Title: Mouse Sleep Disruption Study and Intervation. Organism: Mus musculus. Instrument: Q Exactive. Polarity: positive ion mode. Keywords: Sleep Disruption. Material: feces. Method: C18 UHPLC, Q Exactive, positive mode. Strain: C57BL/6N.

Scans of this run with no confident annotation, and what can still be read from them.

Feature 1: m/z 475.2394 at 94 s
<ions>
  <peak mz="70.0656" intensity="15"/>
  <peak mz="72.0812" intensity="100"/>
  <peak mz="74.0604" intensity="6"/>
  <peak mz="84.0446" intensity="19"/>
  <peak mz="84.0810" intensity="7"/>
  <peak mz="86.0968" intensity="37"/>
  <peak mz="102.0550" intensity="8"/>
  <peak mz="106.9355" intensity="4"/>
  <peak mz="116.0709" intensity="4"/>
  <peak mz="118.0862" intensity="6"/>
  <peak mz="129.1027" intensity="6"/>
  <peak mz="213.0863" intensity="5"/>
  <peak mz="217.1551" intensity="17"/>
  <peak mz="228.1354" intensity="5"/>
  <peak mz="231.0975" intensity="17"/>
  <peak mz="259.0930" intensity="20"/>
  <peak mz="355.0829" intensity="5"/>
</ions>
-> Likely formula C20H34N4O9 ([M+H]+, ion C20H35N4O9+). This scan alone may not settle the call. (p = 0.90).
Ranked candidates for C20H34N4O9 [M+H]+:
- 11% CC(C)C(NC(=O)C(NC(=O)C(CCC(=O)O)NC(=O)C(N)CCC(=O)O)C(C)C)C(=O)O (in silico)
- 89% something else
Peak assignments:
- 259.0930 C10H15N2O6+
- 231.0975 C9H15N2O5+
- 228.1354 C10H18N3O3+
- 217.1551 C10H21N2O3+
- 213.0863 C9H13N2O4+
- 129.1027 C6H13N2O+
- 118.0862 C5H12NO2+
- 116.0709 C5H10NO2+
- 102.0550 C4H8NO2+
- 86.0968 C5H12N+
- 84.0810 C5H10N+
- 84.0446 C4H6NO+
- 74.0604 C3H8NO+
- 72.0812 C4H10N+
- 70.0656 C4H8N+

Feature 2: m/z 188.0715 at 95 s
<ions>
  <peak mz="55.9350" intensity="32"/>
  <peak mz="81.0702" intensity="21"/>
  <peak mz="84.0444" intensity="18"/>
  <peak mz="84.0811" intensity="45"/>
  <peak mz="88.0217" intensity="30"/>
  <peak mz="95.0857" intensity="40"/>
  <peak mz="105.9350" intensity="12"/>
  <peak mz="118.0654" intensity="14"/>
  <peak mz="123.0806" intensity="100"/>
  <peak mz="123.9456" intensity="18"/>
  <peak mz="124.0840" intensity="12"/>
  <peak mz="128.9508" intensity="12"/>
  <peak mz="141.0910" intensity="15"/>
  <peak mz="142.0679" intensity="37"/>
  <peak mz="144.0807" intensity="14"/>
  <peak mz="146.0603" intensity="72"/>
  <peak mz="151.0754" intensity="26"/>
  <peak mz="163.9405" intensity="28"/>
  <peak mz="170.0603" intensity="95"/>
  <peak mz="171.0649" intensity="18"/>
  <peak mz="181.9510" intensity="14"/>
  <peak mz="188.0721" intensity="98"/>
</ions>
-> The ion is C11H10NO2+. May be an in-source fragment.

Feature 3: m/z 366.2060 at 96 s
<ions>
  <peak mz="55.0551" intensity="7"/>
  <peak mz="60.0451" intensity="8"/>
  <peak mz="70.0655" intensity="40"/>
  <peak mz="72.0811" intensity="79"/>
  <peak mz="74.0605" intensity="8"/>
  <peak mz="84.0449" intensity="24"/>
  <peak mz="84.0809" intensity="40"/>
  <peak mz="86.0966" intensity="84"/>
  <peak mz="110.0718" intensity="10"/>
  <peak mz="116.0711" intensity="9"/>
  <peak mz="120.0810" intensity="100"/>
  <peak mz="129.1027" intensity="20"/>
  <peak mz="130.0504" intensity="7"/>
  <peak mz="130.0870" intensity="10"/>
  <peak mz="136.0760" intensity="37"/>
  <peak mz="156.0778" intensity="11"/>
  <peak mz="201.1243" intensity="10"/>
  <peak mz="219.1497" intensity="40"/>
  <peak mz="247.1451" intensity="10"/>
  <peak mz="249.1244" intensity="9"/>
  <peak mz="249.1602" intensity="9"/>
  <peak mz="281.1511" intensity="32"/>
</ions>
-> Ion formula probably C15H32N3O5S+. Another ion of the same compound would help confirm this. (p = 0.84).
Peak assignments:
- 249.1602 C14H21N2O2+
- 247.1451 C14H19N2O2+
- 219.1497 C13H19N2O+
- 201.1243 C9H17N2O3+
- 156.0778 C6H10N3O2+
- 136.0760 C8H10NO+
- 130.0870 C6H12NO2+
- 130.0504 C5H8NO3+
- 129.1027 C6H13N2O+
- 120.0810 C8H10N+
- 116.0711 C5H10NO2+
- 110.0718 C5H8N3+
- 86.0966 C5H12N+
- 84.0809 C5H10N+
- 84.0449 C4H6NO+
- 74.0605 C3H8NO+
- 72.0811 C4H10N+
- 70.0655 C4H8N+
- 60.0451 C2H6NO+
- 55.0551 C4H7+

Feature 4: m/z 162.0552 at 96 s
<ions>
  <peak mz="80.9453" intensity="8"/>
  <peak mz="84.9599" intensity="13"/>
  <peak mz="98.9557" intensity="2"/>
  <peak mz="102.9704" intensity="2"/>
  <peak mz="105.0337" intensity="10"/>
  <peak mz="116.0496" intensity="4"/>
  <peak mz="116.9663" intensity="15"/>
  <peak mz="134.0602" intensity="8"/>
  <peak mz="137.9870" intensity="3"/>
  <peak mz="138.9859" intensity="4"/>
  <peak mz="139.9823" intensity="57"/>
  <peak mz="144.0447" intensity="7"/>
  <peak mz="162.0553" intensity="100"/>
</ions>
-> The ion is C9H8NO2+. May be an in-source fragment.

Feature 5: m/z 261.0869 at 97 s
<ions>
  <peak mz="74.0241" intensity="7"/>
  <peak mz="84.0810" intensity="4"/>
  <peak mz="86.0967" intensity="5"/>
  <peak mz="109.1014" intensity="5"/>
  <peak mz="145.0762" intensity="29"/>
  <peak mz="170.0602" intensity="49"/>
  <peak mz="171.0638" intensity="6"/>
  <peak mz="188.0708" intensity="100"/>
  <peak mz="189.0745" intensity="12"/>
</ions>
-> Likely O=C(O)C1Cc2c([nH]c3ccccc23)C(C(=O)O)N1 (C13H12N2O4, [M+H]+). (p = 0.71).
Ranked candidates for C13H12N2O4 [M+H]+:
- 71% O=C(O)C1Cc2c([nH]c3ccccc23)C(C(=O)O)N1
- 29% something else
Peak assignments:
- 188.0708 C11H10NO2+
- 170.0602 C11H8NO+
- 145.0762 C9H9N2+
- 74.0241 C2H4NO2+

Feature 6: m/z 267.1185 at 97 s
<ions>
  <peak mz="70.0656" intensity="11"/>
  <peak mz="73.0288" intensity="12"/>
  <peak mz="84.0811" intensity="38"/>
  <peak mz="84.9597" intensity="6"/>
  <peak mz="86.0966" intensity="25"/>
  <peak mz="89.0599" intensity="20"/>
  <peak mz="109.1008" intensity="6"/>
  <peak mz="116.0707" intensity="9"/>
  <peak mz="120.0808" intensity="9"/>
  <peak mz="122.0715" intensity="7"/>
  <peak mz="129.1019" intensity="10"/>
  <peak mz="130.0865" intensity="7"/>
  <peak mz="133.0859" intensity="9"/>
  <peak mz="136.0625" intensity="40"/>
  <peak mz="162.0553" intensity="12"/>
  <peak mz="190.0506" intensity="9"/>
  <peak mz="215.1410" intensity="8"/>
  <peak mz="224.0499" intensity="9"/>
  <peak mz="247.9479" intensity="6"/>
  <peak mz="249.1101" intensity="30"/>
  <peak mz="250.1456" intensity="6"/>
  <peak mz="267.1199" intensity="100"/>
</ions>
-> Ion formula probably C10H15N6O3+. (p = 0.59).
Peak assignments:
- 267.1199 C10H15N6O3+ (precursor)
- 249.1101 C10H13N6O2+
- 136.0625 C5H6N5+
- 133.0859 C6H13O3+
- 130.0865 C6H12NO2+
- 129.1019 C6H13N2O+
- 122.0715 C6H8N3+
- 116.0707 C5H10NO2+
- 89.0599 C4H9O2+
- 86.0966 C5H12N+
- 84.0811 C5H10N+
- 73.0288 C3H5O2+
- 70.0656 C4H8N+

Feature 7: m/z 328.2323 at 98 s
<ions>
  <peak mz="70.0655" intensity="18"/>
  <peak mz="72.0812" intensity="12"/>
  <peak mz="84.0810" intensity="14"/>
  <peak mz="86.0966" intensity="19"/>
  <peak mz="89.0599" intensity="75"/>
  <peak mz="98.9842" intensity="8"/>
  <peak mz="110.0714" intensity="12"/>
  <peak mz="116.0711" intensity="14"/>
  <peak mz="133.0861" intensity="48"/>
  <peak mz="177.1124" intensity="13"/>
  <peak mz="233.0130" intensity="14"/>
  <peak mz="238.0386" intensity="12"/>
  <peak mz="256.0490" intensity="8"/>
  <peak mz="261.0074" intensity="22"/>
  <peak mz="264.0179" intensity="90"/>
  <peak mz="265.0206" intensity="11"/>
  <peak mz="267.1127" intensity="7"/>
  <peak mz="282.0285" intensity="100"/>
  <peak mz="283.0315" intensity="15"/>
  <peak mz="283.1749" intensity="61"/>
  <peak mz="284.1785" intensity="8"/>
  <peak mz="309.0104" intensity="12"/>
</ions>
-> Ion formula probably C14H34NO7+. This scan alone may not settle the call.

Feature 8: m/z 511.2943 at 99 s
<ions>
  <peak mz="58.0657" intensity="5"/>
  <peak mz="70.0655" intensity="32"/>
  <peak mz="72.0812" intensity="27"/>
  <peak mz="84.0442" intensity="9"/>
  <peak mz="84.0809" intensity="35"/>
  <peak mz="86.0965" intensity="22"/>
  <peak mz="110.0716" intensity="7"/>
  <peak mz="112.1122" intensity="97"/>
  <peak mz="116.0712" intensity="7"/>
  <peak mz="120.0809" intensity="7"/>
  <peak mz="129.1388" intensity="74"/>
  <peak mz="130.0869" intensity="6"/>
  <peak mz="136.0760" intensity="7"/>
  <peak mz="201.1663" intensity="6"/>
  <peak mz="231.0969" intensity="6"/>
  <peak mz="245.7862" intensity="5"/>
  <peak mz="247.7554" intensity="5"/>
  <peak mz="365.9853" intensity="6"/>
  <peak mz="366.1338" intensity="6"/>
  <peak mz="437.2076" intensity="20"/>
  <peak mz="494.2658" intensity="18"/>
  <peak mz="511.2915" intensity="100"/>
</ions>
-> Ion formula probably C28H39N4O5+. (p = 0.66).
Peak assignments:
- 511.2915 C28H39N4O5+ (precursor)
- 494.2658 C28H36N3O5+
- 437.2076 C25H29N2O5+
- 366.1338 C21H20NO5+
- 231.0969 C9H15N2O5+
- 136.0760 C8H10NO+
- 130.0869 C6H12NO2+
- 129.1388 C7H17N2+
- 120.0809 C8H10N+
- 116.0712 C5H10NO2+
- 112.1122 C7H14N+
- 110.0716 C5H8N3+
- 86.0965 C5H12N+
- 84.0809 C5H10N+
- 84.0442 C4H6NO+
- 72.0812 C4H10N+
- 70.0655 C4H8N+
- 58.0657 C3H8N+
